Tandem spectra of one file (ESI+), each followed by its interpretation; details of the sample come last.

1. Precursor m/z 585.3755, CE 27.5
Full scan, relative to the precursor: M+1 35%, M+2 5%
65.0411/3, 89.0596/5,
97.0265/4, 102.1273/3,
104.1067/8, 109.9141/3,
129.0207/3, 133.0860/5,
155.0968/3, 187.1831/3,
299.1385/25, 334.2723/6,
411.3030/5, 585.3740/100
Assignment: Composition C30H58KO8+; not identified further. Another ion of the same compound would help confirm this. Retention 8.5 min.

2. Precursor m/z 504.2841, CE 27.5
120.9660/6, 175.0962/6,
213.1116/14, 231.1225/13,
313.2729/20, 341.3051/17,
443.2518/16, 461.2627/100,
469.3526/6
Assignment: Composition C23H48KNO6P+; not identified further. Another ion of the same compound would help confirm this. The spectrum may be mixed. Retention 8.5 min.

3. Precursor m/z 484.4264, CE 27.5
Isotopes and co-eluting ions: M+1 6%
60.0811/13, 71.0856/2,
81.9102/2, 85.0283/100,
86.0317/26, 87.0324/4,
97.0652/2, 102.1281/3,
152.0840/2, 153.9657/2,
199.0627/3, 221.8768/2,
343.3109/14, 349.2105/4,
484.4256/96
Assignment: Ion formula probably C29H56NO4+. What was isolated is the M+2 isotope of that ion. Retention 8.5 min.

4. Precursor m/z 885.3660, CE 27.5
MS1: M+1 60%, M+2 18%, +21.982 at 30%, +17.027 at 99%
83.0491/6 C5H7O+, 91.0541/13 C7H7+,
119.0853/100 C9H11+, 184.0730/6,
377.0547/7 C14H19O8P2+, 455.1008/3,
495.1317/3, 571.1644/9,
611.1976/3, 649.2094/15 C35H39O8P2+,
689.2419/15, 729.2706/3,
767.2879/8 C44H49O8P2+ (loss of C9H10), 807.3216/5 C47H53O8P2+ (loss of C6H6),
885.3578/3 C53H59O8P2+ (precursor)
Assignment: Tentatively CC(C)(c1ccccc1)c1ccc(OP2(=O)OCC3(CO2)COP(=O)(Oc2ccc(C(C)(C)c4ccccc4)cc2C(C)(C)c2ccccc2)OC3)c(C(C)(C)c2ccccc2)c1 (C53H58O8P2, [M+H]+). A better scan would help confirm this. Retention 8.5 min.
Possible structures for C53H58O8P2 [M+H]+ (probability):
CC(C)(c1ccccc1)c1ccc(OP2(=O)OCC3(CO2)COP(=O)(Oc2ccc(C(C)(C)c4ccccc4)cc2C(C)(C)c2ccccc2)OC3)c(C(C)(C)c2ccccc2)c1: 52%
other: 48%

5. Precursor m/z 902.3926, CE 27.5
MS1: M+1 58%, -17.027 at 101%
83.0491/7 C5H7O+, 91.0540/11 C7H7+,
119.0854/100 C9H11+, 184.0732/8,
377.0561/6 C21H14O5P+, 455.1009/4 C20H25O8P2+,
495.1324/5 C23H29O8P2+, 531.1282/2,
571.1626/10 C29H33O8P2+, 611.1910/4 C39H33O3P2+,
649.2100/22 C35H39O8P2+, 689.2401/28,
729.2719/6 C41H47O8P2+ (loss of C12H15N), 767.2885/20 C44H49O8P2+ (loss of C9H13N),
807.3185/15 C47H53O8P2+ (loss of C6H9N), 885.3650/12 C53H59O8P2+ (loss of NH3)
Assignment: Ion formula probably C53H62NO8P2+. Another ion of the same compound would help confirm this. Retention 8.5 min.

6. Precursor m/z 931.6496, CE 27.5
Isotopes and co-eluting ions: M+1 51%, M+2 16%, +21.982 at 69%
119.0855/25 C9H11+, 120.0884/7,
184.0723/18, 290.2846/5 C20H36N+,
294.3145/100 C20H40N+, 312.3251/58 C20H42NO+,
357.0139/4, 392.2911/9 C20H43NO4P+,
448.3167/53 C23H47NO5P+, 466.3282/69 C23H49NO6P+,
758.7598/5, 764.7381/6,
843.3500/5
Assignment: Ion formula probably C46H97N2O12P2+. Retention 8.5 min.

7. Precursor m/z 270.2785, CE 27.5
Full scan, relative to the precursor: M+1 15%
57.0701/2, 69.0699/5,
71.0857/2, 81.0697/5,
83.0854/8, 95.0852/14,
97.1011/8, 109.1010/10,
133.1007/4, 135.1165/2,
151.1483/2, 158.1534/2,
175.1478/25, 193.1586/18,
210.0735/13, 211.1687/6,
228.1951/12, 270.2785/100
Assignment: Ion formula probably C17H36NO+. This spectrum alone may not be enough to confirm it. Retention 8.5 min.

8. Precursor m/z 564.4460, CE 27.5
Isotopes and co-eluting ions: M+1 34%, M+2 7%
89.0596/6, 133.0857/4,
309.2780/100 C20H37O2+
Assignment: [M+NH4]+ of C30H58O8; probably CCCCCCCCC=CCCCCCCCC(=O)OCCOCCOCCOCCOCCOCCO or a near isomer. Class: Fatty Acyls. Retention 8.5 min.
Possible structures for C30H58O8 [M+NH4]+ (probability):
CCCCCCCCC=CCCCCCCCC(=O)OCCOCCOCCOCCOCCOCCO: 72%
other: 28%

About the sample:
Mass spectrometer: Thermo Q Exactive Orbitrap
Study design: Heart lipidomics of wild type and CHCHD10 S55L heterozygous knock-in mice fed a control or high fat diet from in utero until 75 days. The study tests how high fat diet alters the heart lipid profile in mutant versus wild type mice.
Method: positive mode
Run type: pooled QC
Sample: genotype: WT; treatment: Control Diet; material: Heart
Study: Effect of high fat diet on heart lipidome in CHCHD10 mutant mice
